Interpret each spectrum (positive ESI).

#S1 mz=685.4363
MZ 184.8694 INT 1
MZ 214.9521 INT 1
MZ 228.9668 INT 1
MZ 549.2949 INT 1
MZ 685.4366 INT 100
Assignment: Ion formula C42H63NaO4P+; adduct and structure open. Another ion of the same compound would help confirm this. Elutes at 7.0 min.

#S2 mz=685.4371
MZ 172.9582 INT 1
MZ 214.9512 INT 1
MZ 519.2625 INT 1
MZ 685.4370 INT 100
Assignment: Ion formula C42H63NaO4P+; adduct and structure open. Another ion of the same compound would help confirm this. Elutes at 7.3 min.

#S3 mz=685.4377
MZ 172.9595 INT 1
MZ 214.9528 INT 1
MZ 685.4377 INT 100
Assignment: Best ion formula, uncertain: C37H67O7P2+. This scan alone may not settle the call. Elutes at 7.4 min.

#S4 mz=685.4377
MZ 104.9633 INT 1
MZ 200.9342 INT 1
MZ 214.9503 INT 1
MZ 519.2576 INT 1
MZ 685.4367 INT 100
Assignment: Best ion formula, uncertain: C42H63NaO4P+. Another ion of the same compound would help confirm this. Elutes at 7.5 min.

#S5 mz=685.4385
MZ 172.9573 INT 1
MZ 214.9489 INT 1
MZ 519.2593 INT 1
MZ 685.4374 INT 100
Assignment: Best ion formula, uncertain: C42H63NaO4P+. Another ion of the same compound would help confirm this. Elutes at 7.6 min.

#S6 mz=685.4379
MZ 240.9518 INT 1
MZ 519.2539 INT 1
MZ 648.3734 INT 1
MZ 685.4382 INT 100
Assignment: Best ion formula, uncertain: C42H63NaO4P+. Another ion of the same compound would help confirm this. Elutes at 7.6 min.

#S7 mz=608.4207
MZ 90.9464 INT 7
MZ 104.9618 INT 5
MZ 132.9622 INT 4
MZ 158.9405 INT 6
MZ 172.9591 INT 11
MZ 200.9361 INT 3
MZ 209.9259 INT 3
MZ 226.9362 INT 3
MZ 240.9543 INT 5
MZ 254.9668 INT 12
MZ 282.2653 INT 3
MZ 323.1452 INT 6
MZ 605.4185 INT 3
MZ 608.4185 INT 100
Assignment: Best ion formula, uncertain: C31H64NO6P2+. This scan alone may not settle the call. Elutes at 7.9 min.

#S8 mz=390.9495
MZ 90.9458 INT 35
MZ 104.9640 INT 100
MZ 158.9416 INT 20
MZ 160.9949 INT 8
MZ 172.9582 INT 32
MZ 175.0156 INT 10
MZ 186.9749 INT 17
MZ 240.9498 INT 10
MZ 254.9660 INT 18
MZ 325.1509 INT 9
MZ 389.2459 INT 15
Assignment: Likely inorganic or metal-containing ion. Confidence 0.80. Elutes at 9.0 min.

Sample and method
Study organism: Skin microbe isolates
Mass spectrometer: impact HD
Extract: SPE HLB, 100% MeOH elution
Setting: human skin isolate
Material: culture extract of skin isolate
Medium: TSB
Study: Human Skin Microbiome Isolates
Tags: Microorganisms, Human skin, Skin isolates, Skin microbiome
